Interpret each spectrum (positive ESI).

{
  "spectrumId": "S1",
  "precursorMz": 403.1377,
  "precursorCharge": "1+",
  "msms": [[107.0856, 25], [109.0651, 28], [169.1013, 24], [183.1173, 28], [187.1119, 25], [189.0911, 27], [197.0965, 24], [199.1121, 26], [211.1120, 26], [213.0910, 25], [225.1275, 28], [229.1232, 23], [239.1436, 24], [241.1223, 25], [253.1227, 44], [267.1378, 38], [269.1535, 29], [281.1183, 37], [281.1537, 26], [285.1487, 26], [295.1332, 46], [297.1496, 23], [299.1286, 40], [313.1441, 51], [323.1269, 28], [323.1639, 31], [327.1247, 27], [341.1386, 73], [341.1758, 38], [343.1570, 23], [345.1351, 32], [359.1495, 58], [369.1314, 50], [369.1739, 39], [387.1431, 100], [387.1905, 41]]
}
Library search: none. Ranked ion formulas (unconfirmed): C21H23O8+ (score 0.21, explains 71%). By mass alone: 169.1013 C13H13+, 109.0651 C7H9O+, 107.0856 C8H11+. It comes off at 305 s.

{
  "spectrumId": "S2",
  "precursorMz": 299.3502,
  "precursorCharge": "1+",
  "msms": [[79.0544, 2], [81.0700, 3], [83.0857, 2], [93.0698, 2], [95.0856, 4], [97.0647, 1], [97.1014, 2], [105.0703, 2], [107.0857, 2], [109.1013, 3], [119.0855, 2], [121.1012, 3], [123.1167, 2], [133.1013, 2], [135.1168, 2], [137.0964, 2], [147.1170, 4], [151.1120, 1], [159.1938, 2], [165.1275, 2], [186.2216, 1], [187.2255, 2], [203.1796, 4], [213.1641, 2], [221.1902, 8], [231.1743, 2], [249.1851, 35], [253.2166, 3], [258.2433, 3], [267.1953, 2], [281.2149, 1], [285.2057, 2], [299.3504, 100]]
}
Tentative composition C20H44N+. What was isolated is the M+1 isotope of that ion. It comes off at 623 s.

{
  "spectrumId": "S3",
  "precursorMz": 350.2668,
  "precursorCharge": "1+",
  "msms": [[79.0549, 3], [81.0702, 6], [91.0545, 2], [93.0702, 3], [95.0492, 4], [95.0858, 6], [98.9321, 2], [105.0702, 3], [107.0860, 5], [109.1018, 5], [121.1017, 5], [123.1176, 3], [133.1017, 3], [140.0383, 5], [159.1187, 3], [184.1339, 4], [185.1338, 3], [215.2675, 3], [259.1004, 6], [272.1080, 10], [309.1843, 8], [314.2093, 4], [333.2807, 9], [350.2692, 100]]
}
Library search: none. No confident formula. By mass alone: 133.1017 C10H13+, 121.1017 C9H13+, 107.0860 C8H11+, 105.0702 C8H9+, 95.0858 C7H11+, 95.0492 C6H7O+, 93.0702 C7H9+, 91.0545 C7H7+, 81.0702 C6H9+. Commonly read as 91.0545 (benzyl or tropylium), though other structures fit. It comes off at 616 s.

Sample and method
Source given for the study: environmental samples
Mass spectrometer: Q Exactive
Study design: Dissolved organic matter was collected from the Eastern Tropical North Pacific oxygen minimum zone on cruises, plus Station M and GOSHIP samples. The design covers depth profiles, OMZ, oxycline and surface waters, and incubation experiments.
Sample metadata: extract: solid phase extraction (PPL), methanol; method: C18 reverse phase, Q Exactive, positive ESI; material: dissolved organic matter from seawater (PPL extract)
Project: Lab ETNP 2017 and 2018
Keywords: DOM, marine metabolomes
MassIVE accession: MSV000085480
